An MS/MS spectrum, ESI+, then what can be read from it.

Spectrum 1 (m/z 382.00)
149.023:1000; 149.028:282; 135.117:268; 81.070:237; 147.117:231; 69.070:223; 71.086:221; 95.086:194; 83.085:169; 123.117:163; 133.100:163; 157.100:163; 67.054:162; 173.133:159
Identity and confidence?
Likely metal adduct ion. This scan alone may not settle the call. Estimated probability 0.93. Eluted at 839 s.

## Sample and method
Species named by the depositors: Water
Sample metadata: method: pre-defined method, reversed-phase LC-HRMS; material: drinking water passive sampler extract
Keywords: Network
Accession: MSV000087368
